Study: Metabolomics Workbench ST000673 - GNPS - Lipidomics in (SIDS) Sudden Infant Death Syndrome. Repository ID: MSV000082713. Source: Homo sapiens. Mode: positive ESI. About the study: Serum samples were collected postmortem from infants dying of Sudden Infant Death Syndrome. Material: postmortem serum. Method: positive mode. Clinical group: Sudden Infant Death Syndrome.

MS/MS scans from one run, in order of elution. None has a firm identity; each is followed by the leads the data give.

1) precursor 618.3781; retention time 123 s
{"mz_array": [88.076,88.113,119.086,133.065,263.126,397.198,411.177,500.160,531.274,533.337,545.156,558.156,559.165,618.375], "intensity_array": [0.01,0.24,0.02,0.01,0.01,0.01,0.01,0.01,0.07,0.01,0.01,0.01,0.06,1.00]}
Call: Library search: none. No formula scored well. By mass alone: 119.086 C9H11+, 88.076 C4H10NO+.

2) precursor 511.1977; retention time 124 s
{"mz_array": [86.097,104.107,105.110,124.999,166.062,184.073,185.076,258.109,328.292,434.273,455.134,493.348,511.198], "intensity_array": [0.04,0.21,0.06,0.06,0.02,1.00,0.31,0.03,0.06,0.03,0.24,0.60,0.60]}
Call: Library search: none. No formula scored well. Neutral losses: C4H8 to 455.134. By mass alone: 104.107 C5H14NO+.

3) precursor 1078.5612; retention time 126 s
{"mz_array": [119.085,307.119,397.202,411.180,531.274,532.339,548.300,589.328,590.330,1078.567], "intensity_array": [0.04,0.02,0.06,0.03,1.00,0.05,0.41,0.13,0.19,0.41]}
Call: Ion formula probably C66H80NO12+. This ion alone may not settle the call. Some main peaks are unassigned, so the spectrum may be mixed.

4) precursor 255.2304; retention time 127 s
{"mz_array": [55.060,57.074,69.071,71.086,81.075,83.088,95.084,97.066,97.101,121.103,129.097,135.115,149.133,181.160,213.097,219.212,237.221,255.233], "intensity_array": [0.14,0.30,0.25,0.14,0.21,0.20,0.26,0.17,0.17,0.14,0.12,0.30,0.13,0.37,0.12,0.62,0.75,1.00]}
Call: The ion is C16H31O2+. A better scan would help confirm this.

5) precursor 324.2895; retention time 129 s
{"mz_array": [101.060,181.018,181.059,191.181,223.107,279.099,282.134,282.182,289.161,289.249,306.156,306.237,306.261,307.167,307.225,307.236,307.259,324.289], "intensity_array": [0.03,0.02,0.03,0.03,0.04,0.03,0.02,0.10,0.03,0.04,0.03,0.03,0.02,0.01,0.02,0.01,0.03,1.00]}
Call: Ion formula probably C20H38NO2+.

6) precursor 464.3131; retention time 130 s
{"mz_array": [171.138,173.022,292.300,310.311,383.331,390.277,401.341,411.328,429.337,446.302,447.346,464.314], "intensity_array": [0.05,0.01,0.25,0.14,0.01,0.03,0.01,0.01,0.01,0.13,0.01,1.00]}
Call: Likely the lipid LPE O-18:2 (C23H46NO6P, [M+H]+). (p = 0.86).
Peak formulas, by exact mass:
464.314: C23H47NO6P+ (precursor)
446.302: C23H45NO5P+ (loss of H2O)
390.277: C20H41NO4P+ (loss of C3H6O2)
310.311: C20H40NO+
292.300: C20H38N+
171.138: C10H19O2+

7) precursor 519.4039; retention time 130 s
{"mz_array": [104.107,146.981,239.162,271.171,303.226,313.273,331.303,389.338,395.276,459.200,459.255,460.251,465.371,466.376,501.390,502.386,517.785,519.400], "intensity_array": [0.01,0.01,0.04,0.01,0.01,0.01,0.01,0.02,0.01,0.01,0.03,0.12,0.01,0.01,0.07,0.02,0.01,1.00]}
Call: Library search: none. No formula scored well. Neutral losses: 3 H2O to 465.371. By mass alone: 104.107 C5H14NO+.

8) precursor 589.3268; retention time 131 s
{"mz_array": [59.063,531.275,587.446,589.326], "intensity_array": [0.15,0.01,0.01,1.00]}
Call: Ion formula probably C35H45N2O6+. This ion alone may not settle the call.

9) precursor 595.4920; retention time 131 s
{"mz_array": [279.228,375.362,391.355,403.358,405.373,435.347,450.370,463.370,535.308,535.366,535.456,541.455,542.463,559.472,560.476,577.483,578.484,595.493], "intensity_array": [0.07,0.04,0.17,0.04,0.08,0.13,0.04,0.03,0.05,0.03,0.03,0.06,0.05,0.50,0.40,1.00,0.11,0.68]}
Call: Ion formula probably C36H67O6+. This ion alone may not settle the call. (p = 0.50).
Peak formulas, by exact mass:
595.493: C36H67O6+ (precursor)
577.483: C36H65O5+ (loss of H2O)
559.472: C36H63O4+ (loss of 2 H2O)
435.347: C27H47O4+
405.373: C27H49O2+

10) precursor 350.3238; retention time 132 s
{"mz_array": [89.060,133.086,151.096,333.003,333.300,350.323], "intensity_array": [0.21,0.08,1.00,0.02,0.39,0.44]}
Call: Likely 2-[2-(2-tridecoxyethoxy)ethoxy]ethanol, CCCCCCCCCCCCCOCCOCCOCCO or a close isomer (C19H40O4, [M+NH4]+). Class: Organooxygen compounds. (p = 0.71).
Possible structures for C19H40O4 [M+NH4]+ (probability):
2-[2-(2-tridecoxyethoxy)ethoxy]ethanol, CCCCCCCCCCCCCOCCOCCOCCO (0.71)
something else (0.29)
Peak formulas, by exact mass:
350.323: C19H44NO4+ (precursor)
333.300: C19H41O4+ (loss of NH3)
151.096: C6H15O4+

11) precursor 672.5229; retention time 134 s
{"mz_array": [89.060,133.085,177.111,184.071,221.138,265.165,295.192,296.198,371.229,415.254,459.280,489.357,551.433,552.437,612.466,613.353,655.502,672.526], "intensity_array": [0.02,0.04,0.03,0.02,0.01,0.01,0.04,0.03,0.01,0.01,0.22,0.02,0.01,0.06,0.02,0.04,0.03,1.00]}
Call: C34H74NO11+; most likely C34H70O11 as [M+NH4]+. No structure assigned. Class: Organooxygen compounds. (p = 0.86).
Possible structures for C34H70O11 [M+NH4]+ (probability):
CCCCCCCCCCCCCCOCCOCCOCCOCCOCCOCCOCCOCCOCCOCCO (0.35)
CCCCCCCCCCCCC(C)OCCOCCOCCOCCOCCOCCOCCOCCOCCOCCO (in silico) (0.05)
something else (0.60)
Peak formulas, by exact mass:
672.526: C34H74NO11+ (precursor)
655.502: C34H71O11+ (loss of NH3)
612.466: C31H66NO10+ (loss of C3H8O)
552.437: C33H60O6+•
459.280: C20H43O11+
371.229: C16H35O9+
296.198: C17H28O4+•
295.192: C20H25NO+•
221.138: C10H21O5+
133.085: C6H13O3+
89.060: C4H9O2+

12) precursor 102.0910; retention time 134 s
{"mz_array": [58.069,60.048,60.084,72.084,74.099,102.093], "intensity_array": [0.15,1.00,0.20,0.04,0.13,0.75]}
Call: Ion formula probably C5H12NO+.

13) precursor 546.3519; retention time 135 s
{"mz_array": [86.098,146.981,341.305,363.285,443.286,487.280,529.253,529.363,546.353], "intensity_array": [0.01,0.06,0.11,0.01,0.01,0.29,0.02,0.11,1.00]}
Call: Likely the lipid LPC 18:0 (C26H54NO7P, [M+Na]+). (p = 0.72).
Peak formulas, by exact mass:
546.353: C26H54NNaO7P+ (precursor)
487.280: C23H45NaO7P+ (loss of C3H9N)
341.305: C21H41O3+

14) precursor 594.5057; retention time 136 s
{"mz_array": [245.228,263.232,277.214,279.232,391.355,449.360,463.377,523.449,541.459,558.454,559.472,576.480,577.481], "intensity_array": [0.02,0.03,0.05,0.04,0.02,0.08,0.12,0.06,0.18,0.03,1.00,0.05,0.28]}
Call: C36H68NO5+; most likely C36H64O5 as [M+NH4]+. No structure assigned. (p = 0.84).
Peak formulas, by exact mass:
577.481: C36H65O5+ (loss of NH3)
559.472: C36H63O4+ (loss of H2O + NH3)
541.459: C36H61O3+ (loss of 2 H2O + NH3)
523.449: C36H59O2+ (loss of H9NO3)
463.377: C29H51O4+
449.360: C28H49O4+

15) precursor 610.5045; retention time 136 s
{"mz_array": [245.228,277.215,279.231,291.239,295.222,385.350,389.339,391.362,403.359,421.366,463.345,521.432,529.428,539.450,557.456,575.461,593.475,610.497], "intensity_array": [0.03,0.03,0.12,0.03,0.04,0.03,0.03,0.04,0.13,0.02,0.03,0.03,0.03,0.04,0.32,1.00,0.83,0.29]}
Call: C36H68NO6+; most likely C36H64O6 as [M+NH4]+. No structure assigned. (p = 0.98).
Peak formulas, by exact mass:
593.475: C36H65O6+ (loss of NH3)
557.456: C36H61O4+ (loss of 2 H2O + NH3)
403.359: C27H47O2+
279.231: C18H31O2+

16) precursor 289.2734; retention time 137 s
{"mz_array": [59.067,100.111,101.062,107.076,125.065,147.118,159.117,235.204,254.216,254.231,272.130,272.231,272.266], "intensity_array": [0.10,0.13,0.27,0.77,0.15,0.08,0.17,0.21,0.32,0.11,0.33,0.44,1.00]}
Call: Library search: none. No formula scored well.

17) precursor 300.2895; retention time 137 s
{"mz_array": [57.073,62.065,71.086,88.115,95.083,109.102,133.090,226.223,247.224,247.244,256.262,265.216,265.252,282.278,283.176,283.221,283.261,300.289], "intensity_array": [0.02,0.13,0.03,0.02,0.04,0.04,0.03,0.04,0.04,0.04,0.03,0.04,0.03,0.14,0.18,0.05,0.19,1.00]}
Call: The ion is C18H38NO2+. A better scan would help confirm this.

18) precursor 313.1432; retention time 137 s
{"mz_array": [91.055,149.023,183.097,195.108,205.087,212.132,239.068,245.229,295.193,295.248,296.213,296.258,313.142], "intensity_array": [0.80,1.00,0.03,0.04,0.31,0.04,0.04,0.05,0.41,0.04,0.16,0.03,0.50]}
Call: Likely Benzyl butyl phthalate, CCCCOC(=O)c1ccccc1C(=O)OCc1ccccc1 or a close isomer (C19H20O4, [M+H]+). Class: Benzene and substituted derivatives. A better scan would help confirm this. (p = 0.84).
Possible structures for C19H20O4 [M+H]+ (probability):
Benzyl butyl phthalate, CCCCOC(=O)c1ccccc1C(=O)OCc1ccccc1 (0.84)
something else (0.16)
Peak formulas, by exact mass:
313.142: C19H21O4+ (precursor)
205.087: C12H13O3+
149.023: C8H5O3+
91.055: C7H7+

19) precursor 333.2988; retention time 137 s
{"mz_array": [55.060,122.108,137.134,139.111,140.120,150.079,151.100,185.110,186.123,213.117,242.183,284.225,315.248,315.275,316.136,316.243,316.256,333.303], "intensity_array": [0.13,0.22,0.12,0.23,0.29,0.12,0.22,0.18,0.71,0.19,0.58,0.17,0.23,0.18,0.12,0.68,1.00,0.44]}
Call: Ion formula probably C19H41O4+. A better scan would help confirm this.

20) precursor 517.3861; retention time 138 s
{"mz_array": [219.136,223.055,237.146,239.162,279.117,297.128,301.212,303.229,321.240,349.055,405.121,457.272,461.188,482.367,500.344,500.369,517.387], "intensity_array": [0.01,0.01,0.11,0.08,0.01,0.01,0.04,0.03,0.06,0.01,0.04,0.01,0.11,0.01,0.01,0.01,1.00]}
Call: Ion formula probably C30H54NaO5+. (p = 0.54).
Peak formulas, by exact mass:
517.387: C30H54NaO5+ (precursor)
321.240: C18H34NaO3+
303.229: C18H32NaO2+
239.162: C12H24NaO3+
237.146: C12H22NaO3+
219.136: C12H20NaO2+

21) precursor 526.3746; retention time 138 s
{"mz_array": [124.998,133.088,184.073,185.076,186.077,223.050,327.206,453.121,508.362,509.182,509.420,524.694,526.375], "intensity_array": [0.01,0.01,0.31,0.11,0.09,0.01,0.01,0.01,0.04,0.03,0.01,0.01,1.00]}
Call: Ion formula probably C26H55NO7P+. What was isolated is the M+2 isotope of that ion. (p = 0.80)

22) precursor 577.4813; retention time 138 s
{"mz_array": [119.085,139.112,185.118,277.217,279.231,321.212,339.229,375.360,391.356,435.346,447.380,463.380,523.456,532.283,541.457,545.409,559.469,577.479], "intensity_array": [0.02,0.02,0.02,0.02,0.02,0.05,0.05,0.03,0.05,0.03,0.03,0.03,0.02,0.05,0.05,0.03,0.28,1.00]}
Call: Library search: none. Candidate ion formulas, none certain: C31H65N2O7+ (score 0.30, explains 60%); C34H66NaO5+ (score 0.10, explains 66%). By mass alone: 119.085 C9H11+.

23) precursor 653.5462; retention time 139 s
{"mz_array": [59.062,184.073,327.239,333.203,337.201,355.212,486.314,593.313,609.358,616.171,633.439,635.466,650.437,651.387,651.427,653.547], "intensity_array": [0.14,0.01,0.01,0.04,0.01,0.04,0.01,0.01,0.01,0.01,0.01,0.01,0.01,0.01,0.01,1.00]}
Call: Ion formula probably C38H73N2O6+. This ion alone may not settle the call.

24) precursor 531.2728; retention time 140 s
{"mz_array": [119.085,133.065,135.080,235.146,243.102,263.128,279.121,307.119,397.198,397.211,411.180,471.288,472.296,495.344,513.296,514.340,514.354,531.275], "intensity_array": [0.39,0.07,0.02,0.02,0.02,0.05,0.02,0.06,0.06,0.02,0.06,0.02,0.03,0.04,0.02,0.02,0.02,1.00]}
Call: Ion formula probably C33H39O6+. This ion alone may not settle the call. (p = 0.62).
Peak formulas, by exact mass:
531.275: C33H39O6+ (precursor)
411.180: C24H27O6+
307.119: C16H19O6+
279.121: C15H19O5+
263.128: C15H19O4+
243.102: C15H15O3+
135.080: C9H11O+
133.065: C9H9O+
119.085: C9H11+

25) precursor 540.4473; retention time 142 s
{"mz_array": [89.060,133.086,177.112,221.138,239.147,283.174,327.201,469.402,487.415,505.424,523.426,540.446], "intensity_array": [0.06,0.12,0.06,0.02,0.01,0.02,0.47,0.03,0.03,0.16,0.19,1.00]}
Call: C28H62NO8+; most likely C28H58O8 as [M+NH4]+. No structure assigned. (p = 0.85).
Possible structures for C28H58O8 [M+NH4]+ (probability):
CCCCCCCCCCCCCCOCCOCCOCCOCCOCCOCCOCCO (0.26)
CCCCCCCCCCCCC(C)OCCOCCOCCOCCOCCOCCOCCO (in silico) (0.06)
something else (0.68)
Peak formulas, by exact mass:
540.446: C28H62NO8+ (precursor)
327.201: C14H31O8+
